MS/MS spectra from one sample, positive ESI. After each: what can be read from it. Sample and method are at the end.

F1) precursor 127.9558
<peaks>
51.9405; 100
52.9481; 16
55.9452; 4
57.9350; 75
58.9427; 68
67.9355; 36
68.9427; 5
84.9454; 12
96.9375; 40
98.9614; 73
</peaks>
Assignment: Likely inorganic or metal-containing ion. Elutes at 16.3 min.

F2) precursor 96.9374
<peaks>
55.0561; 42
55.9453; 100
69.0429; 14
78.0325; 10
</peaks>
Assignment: Likely inorganic or metal-containing ion. A better scan would help confirm this. Elutes at 16.4 min.

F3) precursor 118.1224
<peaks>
44.0497; 100 C2H6N+
45.0330; 25 C2H5O+
58.0648; 35 C3H8N+
59.0736; 52
67.9349; 53
72.0808; 42 C4H10N+
74.0963; 30 C4H12N+
85.9397; 22
100.1122; 67 C6H14N+
118.1226; 30 C6H16NO+ (precursor)
</peaks>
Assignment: Tentatively N,N-Diethylethanolamine, CCN(CC)CCO or a related isomer (C6H15NO, [M+H]+). Elutes at 16.5 min.
Possible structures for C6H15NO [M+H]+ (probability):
  0.38 N,N-Diethylethanolamine, CCN(CC)CCO
  0.62 none of these

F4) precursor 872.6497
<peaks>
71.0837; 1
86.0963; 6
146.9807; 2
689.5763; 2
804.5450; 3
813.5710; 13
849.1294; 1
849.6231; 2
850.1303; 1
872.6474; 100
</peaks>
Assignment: Ion formula probably C50H92NNaO7P+. Another ion of the same compound would help confirm this. Elutes at 16.5 min.

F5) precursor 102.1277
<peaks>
41.0381; 3
44.0500; 8 C2H6N+
46.0655; 32 C2H8N+
58.0655; 100 C3H8N+
59.0728; 3
69.9424; 3
72.0813; 25 C4H10N+
72.9380; 4
74.0964; 38 C4H12N+
102.1274; 44 C6H16N+ (precursor)
</peaks>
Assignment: Tentatively Triethylamine, CCN(CC)CC or a related isomer (C6H15N, [M+H]+). Elutes at 16.7 min.
Possible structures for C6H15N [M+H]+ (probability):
  0.47 Triethylamine, CCN(CC)CC
  0.53 none of these

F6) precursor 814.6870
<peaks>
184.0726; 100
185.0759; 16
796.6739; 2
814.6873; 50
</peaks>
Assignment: Likely the lipid SM 42:2;O2 (C47H93N2O6P, [M+H]+). What was isolated is the M+1 isotope of that ion. Elutes at 16.7 min.

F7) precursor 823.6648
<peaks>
86.0958; 2 C5H12N+
640.5980; 5 C41H79NNaO2+
764.5900; 15 C43H84NNaO6P+
765.5947; 2
823.6649; 100 C46H93N2NaO6P+ (precursor)
</peaks>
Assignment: Ion C46H93N2NaO6P+, likely [M+Na]+ of C46H93N2O6P; structure open. Elutes at 16.8 min.

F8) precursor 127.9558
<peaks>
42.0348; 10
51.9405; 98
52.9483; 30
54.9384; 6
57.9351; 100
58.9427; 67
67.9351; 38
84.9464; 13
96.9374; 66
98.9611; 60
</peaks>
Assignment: Likely inorganic or metal-containing ion. Elutes at 16.9 min.

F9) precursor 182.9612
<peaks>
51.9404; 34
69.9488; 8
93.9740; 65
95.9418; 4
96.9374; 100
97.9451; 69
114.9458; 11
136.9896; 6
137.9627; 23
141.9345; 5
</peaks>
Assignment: Likely inorganic or metal-containing ion. Elutes at 17.0 min.

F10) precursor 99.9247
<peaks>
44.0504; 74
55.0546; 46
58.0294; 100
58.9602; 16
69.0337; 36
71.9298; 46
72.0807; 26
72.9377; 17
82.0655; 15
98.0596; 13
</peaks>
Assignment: Neutral losses: CO to 71.9298. Formula: undetermined. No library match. Elutes at 17.1 min.

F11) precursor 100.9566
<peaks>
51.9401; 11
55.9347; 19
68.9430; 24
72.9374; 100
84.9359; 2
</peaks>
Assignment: Likely inorganic or metal-containing ion. Elutes at 17.1 min.

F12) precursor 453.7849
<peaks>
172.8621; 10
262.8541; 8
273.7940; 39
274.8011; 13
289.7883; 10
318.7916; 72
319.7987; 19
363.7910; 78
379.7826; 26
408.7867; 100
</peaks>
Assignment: Likely inorganic or metal-containing ion. Elutes at 17.1 min.

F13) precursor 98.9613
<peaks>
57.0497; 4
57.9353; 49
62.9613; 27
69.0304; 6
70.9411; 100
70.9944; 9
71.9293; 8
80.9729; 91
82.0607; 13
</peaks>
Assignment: Likely inorganic or metal-containing ion. Elutes at 17.2 min.

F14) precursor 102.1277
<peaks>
41.0389; 12 C3H5+
44.0501; 14 C2H6N+
46.0656; 46 C2H8N+
57.0701; 4
58.0655; 100 C3H8N+
67.9353; 4
72.0807; 23 C4H10N+
73.9311; 4
74.0966; 59 C4H12N+
102.1273; 76 C6H16N+ (precursor)
</peaks>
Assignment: Tentatively Triethylamine, CCN(CC)CC or a related isomer (C6H15N, [M+H]+). Elutes at 17.2 min.
Possible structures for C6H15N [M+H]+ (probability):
  0.47 Triethylamine, CCN(CC)CC
  0.53 none of these

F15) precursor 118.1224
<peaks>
44.0502; 100 C2H6N+
45.0346; 62
58.0654; 69 C3H8N+
59.0735; 100
67.9351; 40
68.9397; 21
72.0818; 99
74.0970; 41 C4H12N+
100.1118; 72 C6H14N+
118.1236; 33 C6H16NO+ (precursor)
</peaks>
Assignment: Ion formula probably C6H16NO+. May be an in-source fragment. Elutes at 17.3 min.

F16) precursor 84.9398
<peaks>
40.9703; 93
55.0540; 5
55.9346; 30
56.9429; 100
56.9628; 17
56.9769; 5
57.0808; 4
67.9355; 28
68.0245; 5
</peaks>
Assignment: Likely inorganic or metal-containing ion. Elutes at 17.3 min.

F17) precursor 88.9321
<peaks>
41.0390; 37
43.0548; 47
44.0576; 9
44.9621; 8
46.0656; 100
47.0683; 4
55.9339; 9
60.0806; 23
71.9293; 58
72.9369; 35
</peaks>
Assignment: Probably not a sample metabolite as such: iron adduct ion, FeHO2+. Elutes at 17.4 min.

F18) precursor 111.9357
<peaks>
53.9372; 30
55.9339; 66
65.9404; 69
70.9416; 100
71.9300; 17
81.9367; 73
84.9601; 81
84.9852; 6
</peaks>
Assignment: Likely inorganic or metal-containing ion. Elutes at 17.4 min.

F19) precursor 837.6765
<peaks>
86.0957; 6 C5H12N+
226.9477; 2
430.9138; 4
527.3398; 2
654.6083; 5
655.3124; 1
778.6045; 13 C44H86NNaO6P+
779.6027; 2 C43H85N2NaO6P+
789.0433; 1
837.6764; 100 C47H95N2NaO6P+ (precursor)
</peaks>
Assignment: Ion C47H95N2NaO6P+, likely [M+Na]+ of C47H95N2O6P; structure open. Elutes at 17.4 min.

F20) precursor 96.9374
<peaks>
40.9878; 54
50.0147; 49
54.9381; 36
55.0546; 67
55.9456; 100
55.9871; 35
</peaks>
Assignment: Likely inorganic or metal-containing ion. Elutes at 17.5 min.

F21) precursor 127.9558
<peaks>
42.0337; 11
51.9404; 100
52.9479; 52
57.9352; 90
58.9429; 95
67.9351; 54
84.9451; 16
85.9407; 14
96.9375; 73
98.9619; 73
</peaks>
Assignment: Likely inorganic or metal-containing ion. Elutes at 17.5 min.

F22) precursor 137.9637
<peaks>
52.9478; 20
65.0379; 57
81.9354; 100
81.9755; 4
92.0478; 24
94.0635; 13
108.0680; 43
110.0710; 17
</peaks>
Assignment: Formula: undetermined. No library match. Elutes at 17.6 min.

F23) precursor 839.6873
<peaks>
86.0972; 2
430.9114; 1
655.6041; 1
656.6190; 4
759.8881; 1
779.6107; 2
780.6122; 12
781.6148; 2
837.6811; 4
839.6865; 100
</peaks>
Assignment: Ion formula probably C47H95N2NaO6P+. What was isolated is the M+2 isotope of that ion. Elutes at 17.7 min.

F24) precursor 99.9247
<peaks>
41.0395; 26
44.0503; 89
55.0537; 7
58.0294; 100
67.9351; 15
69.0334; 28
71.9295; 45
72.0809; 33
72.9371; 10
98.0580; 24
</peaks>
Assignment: Neutral losses: CO to 71.9295. Formula: undetermined. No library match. Elutes at 17.7 min.

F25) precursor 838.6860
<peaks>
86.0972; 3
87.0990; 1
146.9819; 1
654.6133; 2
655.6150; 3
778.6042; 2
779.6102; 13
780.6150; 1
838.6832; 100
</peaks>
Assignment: Ion formula probably C47H95N2NaO6P+. What was isolated is the M+1 isotope of that ion. Elutes at 17.7 min.

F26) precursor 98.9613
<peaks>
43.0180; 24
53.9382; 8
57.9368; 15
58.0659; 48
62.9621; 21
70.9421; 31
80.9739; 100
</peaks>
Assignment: Likely inorganic or metal-containing ion. Elutes at 17.8 min.

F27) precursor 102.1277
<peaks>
41.0388; 10 C3H5+
46.0656; 43 C2H8N+
57.0706; 6 C4H9+
57.9346; 5
58.0653; 100 C3H8N+
72.0807; 9 C4H10N+
73.0883; 4
73.9296; 4
74.0967; 55 C4H12N+
102.1278; 59 C6H16N+ (precursor)
</peaks>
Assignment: Tentatively Triethylamine, CCN(CC)CC or a related isomer (C6H15N, [M+H]+). Elutes at 17.8 min.
Possible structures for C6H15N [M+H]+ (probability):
  0.47 Triethylamine, CCN(CC)CC
  0.53 none of these

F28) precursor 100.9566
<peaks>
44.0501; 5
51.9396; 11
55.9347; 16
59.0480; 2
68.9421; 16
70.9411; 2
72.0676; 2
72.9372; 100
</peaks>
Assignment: Likely inorganic or metal-containing ion. Elutes at 17.8 min.

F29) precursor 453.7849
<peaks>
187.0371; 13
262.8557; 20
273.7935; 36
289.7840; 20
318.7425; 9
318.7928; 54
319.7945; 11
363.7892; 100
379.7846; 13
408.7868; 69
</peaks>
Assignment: Likely inorganic or metal-containing ion. Elutes at 17.9 min.

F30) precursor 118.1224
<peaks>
44.0504; 100 C2H6N+
45.0341; 39 C2H5O+
58.0656; 36 C3H8N+
59.0732; 64
67.9354; 38
72.0808; 44 C4H10N+
74.0967; 14 C4H12N+
76.9331; 28
100.1115; 56 C6H14N+
118.1220; 34 C6H16NO+ (precursor)
</peaks>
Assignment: [M+H]+ of C6H15NO; best candidate, uncertain: N,N-Diethylethanolamine, CCN(CC)CCO. The call may need more than this one scan. Elutes at 17.9 min.
Possible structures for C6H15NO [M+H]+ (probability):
  0.55 N,N-Diethylethanolamine, CCN(CC)CCO
  0.45 none of these

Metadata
Organism or sample type: Homo sapiens
MS platform: 6545 Q-TOF LC/MS
Method: reversed-phase LC
Dose: 5 uL injection
Title: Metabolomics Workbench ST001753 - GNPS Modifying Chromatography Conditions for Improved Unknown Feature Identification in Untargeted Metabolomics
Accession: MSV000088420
